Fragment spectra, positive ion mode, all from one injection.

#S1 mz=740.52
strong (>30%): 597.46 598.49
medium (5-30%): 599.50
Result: Tentative composition C41H75NO8P+. The call may need more than this one scan. Estimated probability 0.77. Eluted at 2365 s. CE 35.

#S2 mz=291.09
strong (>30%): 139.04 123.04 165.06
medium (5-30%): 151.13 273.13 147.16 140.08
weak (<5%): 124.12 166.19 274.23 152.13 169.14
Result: Tentative composition C15H15O6+. The call may need more than this one scan. The spectrum may be mixed. Eluted at 1126 s. CE 35.

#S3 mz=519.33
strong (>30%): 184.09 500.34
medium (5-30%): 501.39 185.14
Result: Tentative composition C30H47O7+. The call may need more than this one scan. Eluted at 2234 s. CE 35.

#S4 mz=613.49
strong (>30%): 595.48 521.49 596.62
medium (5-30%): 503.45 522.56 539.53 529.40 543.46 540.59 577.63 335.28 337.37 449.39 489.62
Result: Tentative composition C39H65O5+. The call may need more than this one scan. Eluted at 3283 s. CE 35.

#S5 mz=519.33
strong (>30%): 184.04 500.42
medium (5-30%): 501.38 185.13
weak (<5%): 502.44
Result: Tentative composition C30H47O7+. The call may need more than this one scan. Eluted at 2232 s. CE 35.

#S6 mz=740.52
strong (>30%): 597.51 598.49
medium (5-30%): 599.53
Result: Tentative composition C41H75NO8P+. The call may need more than this one scan. Eluted at 2363 s. CE 35.

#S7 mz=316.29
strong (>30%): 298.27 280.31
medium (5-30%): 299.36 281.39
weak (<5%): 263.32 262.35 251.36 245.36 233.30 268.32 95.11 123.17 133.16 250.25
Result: Tentative composition C18H38NO3+. The call may need more than this one scan. The spectrum may be mixed. Eluted at 2006 s. CE 35.

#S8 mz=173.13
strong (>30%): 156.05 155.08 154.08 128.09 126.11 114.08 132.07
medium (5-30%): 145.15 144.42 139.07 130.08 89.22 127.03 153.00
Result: Tentative composition C8H17N2O2+. The call may need more than this one scan. Eluted at 711 s. CE 35.

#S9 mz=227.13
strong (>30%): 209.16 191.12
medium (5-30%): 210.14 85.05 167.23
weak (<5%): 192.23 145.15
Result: Tentative composition C12H19O4+. The call may need more than this one scan. Eluted at 1079 s. CE 35.

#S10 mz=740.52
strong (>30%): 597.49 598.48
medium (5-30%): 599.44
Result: Tentative composition C41H75NO8P+. The call may need more than this one scan. Estimated probability 0.69. Eluted at 2276 s. CE 35.

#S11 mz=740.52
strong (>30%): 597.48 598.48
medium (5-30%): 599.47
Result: Tentative composition C41H75NO8P+. The call may need more than this one scan. Estimated probability 0.78. Eluted at 2326 s. CE 35.

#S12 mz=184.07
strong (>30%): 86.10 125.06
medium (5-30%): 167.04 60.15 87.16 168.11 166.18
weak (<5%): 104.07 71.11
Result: Tentative composition C5H15NO4P+. The call may need more than this one scan. Estimated probability 0.64. Eluted at 359 s. CE 35.

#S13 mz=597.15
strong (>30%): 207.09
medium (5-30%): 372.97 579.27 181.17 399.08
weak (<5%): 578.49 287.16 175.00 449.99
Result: Tentative composition C30H26N2NaO10+. The call may need more than this one scan. Estimated probability 0.60. Eluted at 1224 s. CE 35.

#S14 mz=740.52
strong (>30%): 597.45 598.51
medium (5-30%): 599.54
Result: Tentative composition C41H75NO8P+. The call may need more than this one scan. Estimated probability 0.77. Eluted at 2398 s. CE 35.

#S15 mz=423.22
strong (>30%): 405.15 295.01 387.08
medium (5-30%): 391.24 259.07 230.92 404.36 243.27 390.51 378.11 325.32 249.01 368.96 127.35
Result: Tentative composition C20H31N4O6+. The call may need more than this one scan. Eluted at 1371 s. CE 35.

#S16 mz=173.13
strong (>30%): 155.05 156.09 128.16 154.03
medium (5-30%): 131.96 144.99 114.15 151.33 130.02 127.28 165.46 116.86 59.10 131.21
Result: Tentative composition C8H17N2O2+. The call may need more than this one scan. The spectrum may be mixed. Eluted at 731 s. CE 35.

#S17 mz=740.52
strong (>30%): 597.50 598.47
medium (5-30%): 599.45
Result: Tentative composition C41H75NO8P+. The call may need more than this one scan. Estimated probability 0.76. Eluted at 2359 s. CE 35.

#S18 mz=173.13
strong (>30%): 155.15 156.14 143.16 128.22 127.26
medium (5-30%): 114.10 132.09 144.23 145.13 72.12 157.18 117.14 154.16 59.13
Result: Tentative composition C8H17N2O2+. The call may need more than this one scan. The spectrum may be mixed. Eluted at 700 s. CE 35.

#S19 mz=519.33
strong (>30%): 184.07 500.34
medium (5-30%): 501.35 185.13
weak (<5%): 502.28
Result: Tentative composition C30H47O7+. The call may need more than this one scan. Eluted at 2238 s. CE 35.

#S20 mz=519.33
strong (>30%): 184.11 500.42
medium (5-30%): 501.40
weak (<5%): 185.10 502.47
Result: Tentative composition C30H47O7+. The call may need more than this one scan. Eluted at 2240 s. CE 35.

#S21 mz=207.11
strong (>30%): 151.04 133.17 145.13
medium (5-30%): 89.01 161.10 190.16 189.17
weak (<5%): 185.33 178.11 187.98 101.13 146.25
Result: Tentative composition C11H15N2O2+. The call may need more than this one scan. Eluted at 847 s. CE 35.

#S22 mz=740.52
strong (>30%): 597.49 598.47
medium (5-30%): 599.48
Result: Tentative composition C41H75NO8P+. The call may need more than this one scan. Estimated probability 0.72. Eluted at 2419 s. CE 35.

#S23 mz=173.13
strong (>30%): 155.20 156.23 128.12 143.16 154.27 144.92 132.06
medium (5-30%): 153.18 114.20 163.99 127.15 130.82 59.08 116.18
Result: Tentative composition C8H17N2O2+. The call may need more than this one scan. The spectrum may be mixed. Eluted at 702 s. CE 35.

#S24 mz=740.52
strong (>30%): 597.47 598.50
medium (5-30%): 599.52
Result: Tentative composition C41H75NO8P+. The call may need more than this one scan. Estimated probability 0.77. Eluted at 2215 s. CE 35.

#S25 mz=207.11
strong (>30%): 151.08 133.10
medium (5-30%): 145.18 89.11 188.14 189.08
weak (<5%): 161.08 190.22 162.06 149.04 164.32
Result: Tentative composition C11H15N2O2+. The call may need more than this one scan. Eluted at 849 s. CE 35.

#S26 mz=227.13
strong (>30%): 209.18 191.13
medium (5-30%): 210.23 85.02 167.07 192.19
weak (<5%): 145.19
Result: Tentative composition C12H19O4+. The call may need more than this one scan. Eluted at 1081 s. CE 35.

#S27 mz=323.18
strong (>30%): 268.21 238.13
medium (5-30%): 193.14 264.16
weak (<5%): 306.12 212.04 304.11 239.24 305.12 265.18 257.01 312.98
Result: Tentative composition C18H27O5+. The call may need more than this one scan. Eluted at 747 s. CE 35.

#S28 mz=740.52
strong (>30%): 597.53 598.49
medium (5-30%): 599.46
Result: Tentative composition C41H75NO8P+. The call may need more than this one scan. Estimated probability 0.78. Eluted at 2400 s. CE 35.

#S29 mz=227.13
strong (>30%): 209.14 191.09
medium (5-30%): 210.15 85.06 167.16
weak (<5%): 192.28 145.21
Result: Tentative composition C12H19O4+. The call may need more than this one scan. Eluted at 1075 s. CE 35.

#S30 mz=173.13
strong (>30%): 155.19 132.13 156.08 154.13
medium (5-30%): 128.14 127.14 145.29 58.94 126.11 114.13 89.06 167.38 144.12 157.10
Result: Tentative composition C8H17N2O2+. The call may need more than this one scan. Eluted at 721 s. CE 35.

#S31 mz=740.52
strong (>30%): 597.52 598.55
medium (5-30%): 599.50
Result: Tentative composition C41H75NO8P+. The call may need more than this one scan. Estimated probability 0.77. Eluted at 2328 s. CE 35.

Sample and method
Study organism: Glycine max
Mass spectrometer: LTQ-FT (Thermo Fisher Scientific)
Run details: cultivar: Tanbakuro; tissue: green seed; organism: Glycine max
Data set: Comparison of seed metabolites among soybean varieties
